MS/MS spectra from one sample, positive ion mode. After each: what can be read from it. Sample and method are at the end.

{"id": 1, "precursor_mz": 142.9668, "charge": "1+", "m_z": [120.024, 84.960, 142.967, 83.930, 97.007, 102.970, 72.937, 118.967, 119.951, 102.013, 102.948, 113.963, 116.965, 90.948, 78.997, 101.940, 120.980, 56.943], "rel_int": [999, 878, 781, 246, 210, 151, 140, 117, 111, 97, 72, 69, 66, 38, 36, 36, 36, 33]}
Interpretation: Likely inorganic or metal-containing ion. Estimated probability 0.80. tR 4 s.

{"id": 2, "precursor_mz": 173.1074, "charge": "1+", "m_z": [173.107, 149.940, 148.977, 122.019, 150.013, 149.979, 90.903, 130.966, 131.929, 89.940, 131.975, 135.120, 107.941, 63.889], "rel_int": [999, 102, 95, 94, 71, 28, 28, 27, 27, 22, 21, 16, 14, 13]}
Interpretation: Likely inorganic or metal-containing ion. A better scan would help confirm this. Estimated probability 0.78. tR 178 s.

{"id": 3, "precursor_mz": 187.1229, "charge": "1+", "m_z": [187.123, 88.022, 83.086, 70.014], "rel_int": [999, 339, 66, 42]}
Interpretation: Best ion formula, uncertain: C12H15N2+. tR 179 s.

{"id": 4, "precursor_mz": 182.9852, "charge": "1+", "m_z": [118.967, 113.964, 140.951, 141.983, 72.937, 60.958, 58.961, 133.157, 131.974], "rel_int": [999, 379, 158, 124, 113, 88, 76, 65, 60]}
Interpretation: Likely inorganic or metal-containing ion. Estimated probability 0.80. tR 209 s.

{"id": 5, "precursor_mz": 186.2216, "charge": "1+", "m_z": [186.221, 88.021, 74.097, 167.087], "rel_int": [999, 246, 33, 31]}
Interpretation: Composition C12H28N+; not identified further. tR 231 s.

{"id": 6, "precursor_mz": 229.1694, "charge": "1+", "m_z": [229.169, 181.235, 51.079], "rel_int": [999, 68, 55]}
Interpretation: Best ion formula, uncertain: C15H21N2+. Another ion of the same compound would help confirm this. tR 235 s.

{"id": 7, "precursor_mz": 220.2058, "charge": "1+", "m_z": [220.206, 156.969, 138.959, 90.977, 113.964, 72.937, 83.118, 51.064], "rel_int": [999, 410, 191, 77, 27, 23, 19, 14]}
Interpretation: Likely inorganic or metal-containing ion. Estimated probability 0.80. tR 315 s.

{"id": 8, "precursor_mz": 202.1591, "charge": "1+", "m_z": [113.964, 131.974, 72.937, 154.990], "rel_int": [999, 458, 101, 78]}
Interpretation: Likely inorganic or metal-containing ion. Estimated probability 0.80. tR 395 s.

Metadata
Mass spectrometer: Q Exactive
Run type: blank
Method: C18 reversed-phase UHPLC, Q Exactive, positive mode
Dataset: SEED - Rat Cecum
Keywords: SEED, CMI, rat, cecum
